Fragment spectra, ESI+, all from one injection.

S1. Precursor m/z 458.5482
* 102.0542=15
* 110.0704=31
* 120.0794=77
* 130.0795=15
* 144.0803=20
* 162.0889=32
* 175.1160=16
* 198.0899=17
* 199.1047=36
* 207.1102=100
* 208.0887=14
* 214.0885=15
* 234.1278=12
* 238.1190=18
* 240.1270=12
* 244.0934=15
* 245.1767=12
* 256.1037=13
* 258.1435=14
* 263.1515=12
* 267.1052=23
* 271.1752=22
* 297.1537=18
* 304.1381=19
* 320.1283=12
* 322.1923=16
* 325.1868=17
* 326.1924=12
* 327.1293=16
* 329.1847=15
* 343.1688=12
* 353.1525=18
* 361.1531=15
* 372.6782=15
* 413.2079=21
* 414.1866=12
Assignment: Small ions: 144.0803 C10H10N+, 102.0542 C4H8NO2+. RT 3.2 min.

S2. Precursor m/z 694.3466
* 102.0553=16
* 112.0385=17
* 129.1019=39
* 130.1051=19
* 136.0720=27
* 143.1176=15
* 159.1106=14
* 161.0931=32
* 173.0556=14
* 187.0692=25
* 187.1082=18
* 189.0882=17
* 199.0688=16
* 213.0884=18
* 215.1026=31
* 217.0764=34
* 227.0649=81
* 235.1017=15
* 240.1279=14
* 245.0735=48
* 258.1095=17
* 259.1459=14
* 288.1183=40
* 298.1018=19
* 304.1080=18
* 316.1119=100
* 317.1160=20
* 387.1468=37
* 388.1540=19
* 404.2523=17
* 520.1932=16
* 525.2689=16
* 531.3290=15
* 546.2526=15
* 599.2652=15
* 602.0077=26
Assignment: Small ions: 112.0385 C5H6NO2+, 102.0553 C4H8NO2+. RT 3.5 min.

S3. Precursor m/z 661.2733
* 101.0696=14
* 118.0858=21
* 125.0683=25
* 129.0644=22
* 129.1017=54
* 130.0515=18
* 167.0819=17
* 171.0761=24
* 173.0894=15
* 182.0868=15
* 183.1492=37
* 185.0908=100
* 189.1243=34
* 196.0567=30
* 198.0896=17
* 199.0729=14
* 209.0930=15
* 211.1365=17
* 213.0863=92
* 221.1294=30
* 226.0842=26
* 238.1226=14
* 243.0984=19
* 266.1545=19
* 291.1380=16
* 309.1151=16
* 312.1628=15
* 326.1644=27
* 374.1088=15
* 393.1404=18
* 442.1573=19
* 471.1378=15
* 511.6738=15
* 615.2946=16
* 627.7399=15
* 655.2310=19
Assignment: Small ions: 118.0858 C5H12NO2+, 101.0696 C4H9N2O+. RT 3.3 min.

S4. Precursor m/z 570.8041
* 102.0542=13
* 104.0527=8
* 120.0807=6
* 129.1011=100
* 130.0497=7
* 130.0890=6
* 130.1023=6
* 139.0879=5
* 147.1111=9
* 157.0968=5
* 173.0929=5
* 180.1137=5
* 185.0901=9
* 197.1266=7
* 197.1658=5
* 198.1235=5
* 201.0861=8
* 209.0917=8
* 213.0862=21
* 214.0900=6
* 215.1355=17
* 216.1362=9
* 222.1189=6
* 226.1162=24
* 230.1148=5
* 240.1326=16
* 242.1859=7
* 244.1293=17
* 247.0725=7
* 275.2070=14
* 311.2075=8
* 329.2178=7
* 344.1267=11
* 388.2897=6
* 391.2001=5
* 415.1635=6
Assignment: Small ions: 147.1111 C6H15N2O2+, 130.0497 C5H8NO3+, 120.0807 C8H10N+, 102.0542 C4H8NO2+. RT 3.6 min.

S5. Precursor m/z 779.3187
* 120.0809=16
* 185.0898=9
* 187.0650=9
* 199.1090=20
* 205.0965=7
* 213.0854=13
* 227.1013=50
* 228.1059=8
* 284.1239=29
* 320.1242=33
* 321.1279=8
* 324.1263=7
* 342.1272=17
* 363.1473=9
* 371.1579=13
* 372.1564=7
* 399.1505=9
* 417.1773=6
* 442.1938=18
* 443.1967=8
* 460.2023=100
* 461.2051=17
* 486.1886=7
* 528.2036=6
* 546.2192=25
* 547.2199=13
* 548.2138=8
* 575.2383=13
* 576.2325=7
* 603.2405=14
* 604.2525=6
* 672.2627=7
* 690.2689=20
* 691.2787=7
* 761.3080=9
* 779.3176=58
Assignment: Ion formula probably C33H47N8O14+. (p = 0.69). RT 2.7 min.
Ranked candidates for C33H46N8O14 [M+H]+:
- CC(NC(=O)C(CO)NC(=O)CNC(=O)C(CCC(=O)O)NC(=O)C1CCCN1C(=O)C(CC(=O)O)NC(=O)CNC(=O)C(N)Cc1ccccc1)C(=O)O (in silico) (0.15)
- none of these (0.85)
Annotated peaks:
- 120.0809 = C8H10N+
- 199.1090 = C12H13N3+•
- 205.0965 = C11H13N2O2+
- 213.0854 = C9H13N2O4+
- 227.1013 = C10H15N2O4+
- 672.2627 = C30H38N7O11+ loss of C3H9NO3
- 690.2689 = C30H40N7O12+ loss of C3H7NO2
- 761.3080 = C33H45N8O13+ loss of H2O
- 779.3176 = C33H47N8O14+ (precursor)

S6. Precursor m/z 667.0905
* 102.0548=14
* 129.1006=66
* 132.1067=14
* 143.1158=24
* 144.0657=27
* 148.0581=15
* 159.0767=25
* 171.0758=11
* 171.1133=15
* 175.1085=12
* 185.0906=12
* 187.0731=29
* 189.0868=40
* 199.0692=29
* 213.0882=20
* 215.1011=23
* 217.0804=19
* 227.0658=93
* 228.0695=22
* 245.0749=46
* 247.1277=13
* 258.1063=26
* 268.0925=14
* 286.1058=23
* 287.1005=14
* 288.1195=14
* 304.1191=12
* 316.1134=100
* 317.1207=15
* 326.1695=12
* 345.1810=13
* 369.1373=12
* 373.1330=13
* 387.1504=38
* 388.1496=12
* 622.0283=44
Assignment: Small ions: 144.0657 C6H10NO3+, 102.0548 C4H8NO2+. RT 3.6 min.

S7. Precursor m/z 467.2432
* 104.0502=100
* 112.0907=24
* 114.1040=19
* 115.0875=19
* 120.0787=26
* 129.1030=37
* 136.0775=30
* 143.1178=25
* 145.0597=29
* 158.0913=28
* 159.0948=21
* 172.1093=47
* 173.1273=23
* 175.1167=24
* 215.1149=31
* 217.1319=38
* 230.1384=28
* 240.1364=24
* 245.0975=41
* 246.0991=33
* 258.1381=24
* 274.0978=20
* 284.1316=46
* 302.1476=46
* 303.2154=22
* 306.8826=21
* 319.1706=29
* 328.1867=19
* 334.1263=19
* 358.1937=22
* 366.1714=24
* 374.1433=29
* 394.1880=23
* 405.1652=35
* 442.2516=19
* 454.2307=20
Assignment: Small ions: 145.0597 C5H9N2O3+, 129.1030 C6H13N2O+, 104.0502 C7H6N+. RT 4.3 min.

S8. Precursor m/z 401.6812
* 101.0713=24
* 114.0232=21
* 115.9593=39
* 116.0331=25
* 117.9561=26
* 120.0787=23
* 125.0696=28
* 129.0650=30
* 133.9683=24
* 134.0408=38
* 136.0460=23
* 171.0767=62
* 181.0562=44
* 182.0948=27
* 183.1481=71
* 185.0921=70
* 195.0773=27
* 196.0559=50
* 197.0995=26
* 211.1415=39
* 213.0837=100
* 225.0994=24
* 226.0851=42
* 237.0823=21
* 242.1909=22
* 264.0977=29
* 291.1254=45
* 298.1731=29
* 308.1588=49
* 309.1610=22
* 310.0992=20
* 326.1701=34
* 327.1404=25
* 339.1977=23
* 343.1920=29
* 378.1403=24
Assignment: Small ions: 129.0650 C5H9N2O2+, 116.0331 C4H6NO3+, 101.0713 C4H9N2O+. RT 1.0 min.

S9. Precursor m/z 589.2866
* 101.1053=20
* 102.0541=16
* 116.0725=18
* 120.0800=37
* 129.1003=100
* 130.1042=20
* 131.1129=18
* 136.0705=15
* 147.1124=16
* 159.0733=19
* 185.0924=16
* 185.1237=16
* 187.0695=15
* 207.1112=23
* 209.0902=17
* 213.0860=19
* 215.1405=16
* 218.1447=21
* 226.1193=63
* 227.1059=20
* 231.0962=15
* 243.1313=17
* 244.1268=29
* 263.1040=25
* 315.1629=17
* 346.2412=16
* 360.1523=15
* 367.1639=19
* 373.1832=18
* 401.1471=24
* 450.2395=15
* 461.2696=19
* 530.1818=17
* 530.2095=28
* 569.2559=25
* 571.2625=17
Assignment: Neutral losses: C3H9N to 530.2095. Small ions: 120.0800 C8H10N+, 102.0541 C4H8NO2+. Often a marker: 120.0800 (phenylalanine immonium); isomers are possible. RT 4.0 min.

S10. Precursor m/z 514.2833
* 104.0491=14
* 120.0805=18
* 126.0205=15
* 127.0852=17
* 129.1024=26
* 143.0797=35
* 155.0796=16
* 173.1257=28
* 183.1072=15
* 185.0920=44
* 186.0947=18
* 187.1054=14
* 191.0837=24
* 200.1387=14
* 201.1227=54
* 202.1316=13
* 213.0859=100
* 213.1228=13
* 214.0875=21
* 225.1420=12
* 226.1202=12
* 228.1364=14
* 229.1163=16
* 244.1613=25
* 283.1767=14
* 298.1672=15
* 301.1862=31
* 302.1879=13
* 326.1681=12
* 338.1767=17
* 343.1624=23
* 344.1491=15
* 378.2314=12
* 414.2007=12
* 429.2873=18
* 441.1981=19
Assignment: Small ions: 129.1024 C6H13N2O+, 120.0805 C8H10N+, 104.0491 C7H6N+. Often a marker: 120.0805 (phenylalanine immonium); isomers are possible. RT 4.6 min.

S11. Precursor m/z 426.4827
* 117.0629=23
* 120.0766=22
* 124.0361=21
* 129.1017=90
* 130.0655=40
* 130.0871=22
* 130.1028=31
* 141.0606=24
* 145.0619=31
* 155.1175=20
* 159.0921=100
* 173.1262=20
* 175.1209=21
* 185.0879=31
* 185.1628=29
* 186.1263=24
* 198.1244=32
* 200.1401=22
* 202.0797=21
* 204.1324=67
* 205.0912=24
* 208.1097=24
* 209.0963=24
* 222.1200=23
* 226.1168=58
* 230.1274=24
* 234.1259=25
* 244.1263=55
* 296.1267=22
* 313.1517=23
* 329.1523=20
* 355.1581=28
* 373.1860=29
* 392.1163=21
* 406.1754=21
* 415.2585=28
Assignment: Small ions: 130.0655 C9H8N+. Often a marker: 130.0655 (indole methylene); isomers are possible. RT 3.3 min.

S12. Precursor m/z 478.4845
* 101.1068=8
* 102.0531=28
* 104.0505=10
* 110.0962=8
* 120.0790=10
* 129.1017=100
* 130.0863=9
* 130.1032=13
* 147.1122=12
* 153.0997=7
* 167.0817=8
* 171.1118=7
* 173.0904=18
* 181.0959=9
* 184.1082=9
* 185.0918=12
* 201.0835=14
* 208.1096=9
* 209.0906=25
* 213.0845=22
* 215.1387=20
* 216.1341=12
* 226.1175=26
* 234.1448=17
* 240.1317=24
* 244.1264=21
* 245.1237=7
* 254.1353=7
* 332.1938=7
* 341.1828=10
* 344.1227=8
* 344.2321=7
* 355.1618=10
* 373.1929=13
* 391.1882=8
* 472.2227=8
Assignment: Small ions: 110.0962 C7H12N+, 101.1068 C5H13N2+. RT 3.7 min.

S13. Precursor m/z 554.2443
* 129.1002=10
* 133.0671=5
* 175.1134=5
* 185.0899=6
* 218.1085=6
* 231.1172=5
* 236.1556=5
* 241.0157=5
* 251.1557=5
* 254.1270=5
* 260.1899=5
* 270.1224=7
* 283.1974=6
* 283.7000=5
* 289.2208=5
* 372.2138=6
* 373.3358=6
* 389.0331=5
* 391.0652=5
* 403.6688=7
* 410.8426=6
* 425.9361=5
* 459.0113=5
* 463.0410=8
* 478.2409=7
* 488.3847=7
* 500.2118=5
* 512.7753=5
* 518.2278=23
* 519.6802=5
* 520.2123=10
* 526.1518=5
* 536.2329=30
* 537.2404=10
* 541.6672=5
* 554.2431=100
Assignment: Neutral losses: H2O to 536.2329, 3 H2O to 500.2118. RT 5.1 min.

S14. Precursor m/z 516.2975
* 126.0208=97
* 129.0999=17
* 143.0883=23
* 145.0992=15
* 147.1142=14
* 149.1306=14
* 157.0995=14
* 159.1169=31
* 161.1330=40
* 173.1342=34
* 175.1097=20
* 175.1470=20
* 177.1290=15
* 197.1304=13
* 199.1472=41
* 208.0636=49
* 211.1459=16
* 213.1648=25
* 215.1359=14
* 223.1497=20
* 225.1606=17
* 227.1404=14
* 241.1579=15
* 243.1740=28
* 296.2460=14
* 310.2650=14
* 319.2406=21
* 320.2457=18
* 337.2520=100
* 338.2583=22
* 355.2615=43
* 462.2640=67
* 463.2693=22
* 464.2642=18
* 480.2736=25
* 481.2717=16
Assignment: Ion C26H46NO7S+, likely [M+H]+ of C26H45NO7S; structure open. (p = 0.98). RT 5.1 min.
Ranked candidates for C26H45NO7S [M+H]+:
- taurohyocholic acid, CC(CCC(=O)NCCS(=O)(=O)O)C1CCC2C3C(O)C(O)C4CC(O)CCC4(C)C3CCC12C (0.30)
- CC(CCC(=O)NCCS(=O)(=O)O)C1CCC2C3(O)CCC4CC(O)CCC4(C)C3CC(O)C12C (0.10)
- CC(CCC(=O)NCCS(=O)(=O)O)C1CCC2(O)C3C(O)CC4CC(O)CCC4(C)C3CCC12C (0.05)
- none of these (0.55)
Annotated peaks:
- 126.0208 = C2H8NO3S+
- 143.0883 = C8H15S+
- 157.0995 = C12H13+
- 159.1169 = C12H15+
- 161.1330 = C12H17+
- 173.1342 = C10H21S+
- 175.1097 = C12H15O+
- 175.1470 = C13H19+
- 177.1290 = C9H21OS+
- 197.1304 = C15H17+
- 199.1472 = C15H19+
- 208.0636 = C7H14NO4S+
- 211.1459 = C16H19+
- 213.1648 = C13H25S+
- 223.1497 = C14H23S+
- 241.1579 = C17H21O+
- 243.1740 = C17H23O+
- 310.2650 = C23H34+•
- 319.2406 = C24H31+ loss of C2H15NO7S
- 337.2520 = C24H33O+ loss of C2H13NO6S
- 355.2615 = C24H35O2+ loss of C2H11NO5S
- 462.2640 = C26H40NO4S+ loss of 3 H2O
- 464.2642 = C22H42NO7S+ loss of C4H4
- 480.2736 = C26H42NO5S+ loss of 2 H2O

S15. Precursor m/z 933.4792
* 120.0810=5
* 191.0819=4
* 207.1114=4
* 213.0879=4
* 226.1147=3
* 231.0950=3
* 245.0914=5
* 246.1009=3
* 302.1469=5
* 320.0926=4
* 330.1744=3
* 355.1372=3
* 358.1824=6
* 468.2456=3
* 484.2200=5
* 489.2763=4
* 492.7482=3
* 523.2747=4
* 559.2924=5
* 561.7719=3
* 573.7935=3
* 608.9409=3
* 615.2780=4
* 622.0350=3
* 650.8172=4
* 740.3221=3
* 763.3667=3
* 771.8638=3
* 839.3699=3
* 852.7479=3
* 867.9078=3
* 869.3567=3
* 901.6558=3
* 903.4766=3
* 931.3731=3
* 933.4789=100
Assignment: Ion formula probably C46H65N10O11+. This ion alone may not settle the call. (p = 0.63). RT 4.3 min.
Annotated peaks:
- 120.0810 = C8H10N+
- 191.0819 = C10H11N2O2+
- 207.1114 = C11H15N2O2+
- 245.0914 = C13H13N2O3+
- 246.1009 = C16H12N3+
- 933.4789 = C46H65N10O11+ (precursor)

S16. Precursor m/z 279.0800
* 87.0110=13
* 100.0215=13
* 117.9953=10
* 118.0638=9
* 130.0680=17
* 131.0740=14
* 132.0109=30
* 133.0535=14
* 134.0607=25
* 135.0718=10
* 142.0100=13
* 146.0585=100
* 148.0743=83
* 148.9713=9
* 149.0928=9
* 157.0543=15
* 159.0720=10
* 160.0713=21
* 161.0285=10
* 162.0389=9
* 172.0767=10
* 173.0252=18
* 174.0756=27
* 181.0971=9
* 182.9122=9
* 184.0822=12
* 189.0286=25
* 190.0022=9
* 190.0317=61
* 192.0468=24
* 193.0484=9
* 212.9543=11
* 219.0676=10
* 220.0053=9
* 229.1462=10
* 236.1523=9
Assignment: Ion C13H15N2O3S+, likely [M+H]+ of C13H14N2O3S; structure open. Class: Carboxylic acids and derivatives. (p = 0.76). RT 1.2 min.
Ranked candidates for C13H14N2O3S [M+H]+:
- O=C(O)C1CSC(Cc2c[nH]c3ccc(O)cc23)N1 (0.44)
- none of these (0.56)
Annotated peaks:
- 100.0215 = C4H6NS+ loss of C9H9NO3
- 117.9953 = C3H4NO2S+ loss of C10H11NO
- 118.0638 = C8H8N+ loss of C5H7NO3S
- 132.0109 = C4H6NO2S+ loss of C9H9NO
- 134.0607 = C8H8NO+ loss of C5H7NO2S
- 146.0585 = C9H8NO+ loss of C4H7NO2S
- 148.0743 = C9H10NO+ loss of C4H5NO2S
- 161.0285 = C9H7NS+•
- 173.0252 = C7H9O3S+ loss of C6H6N2
- 181.0971 = C9H13N2O2+ loss of C4H2OS
- 184.0822 = C8H12N2O3+•
- 189.0286 = C9H5N2O3+ loss of C4H10S
- 190.0317 = C10H8NOS+ loss of C3H7NO2
- 192.0468 = C10H10NOS+ loss of C3H5NO2
- 220.0053 = C10H6NO3S+ loss of C3H9N

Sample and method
Organism: Mus musculus
Acquired on: maXis
Study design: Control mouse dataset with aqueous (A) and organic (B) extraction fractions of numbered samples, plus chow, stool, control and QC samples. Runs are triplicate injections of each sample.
Preparation in this study: Aqueous and organic extraction fractions; LC-MS on a Bruker maXis QTOF.
Sample: extract: aqueous
Project: Mouse dataset
Keywords: Mouse
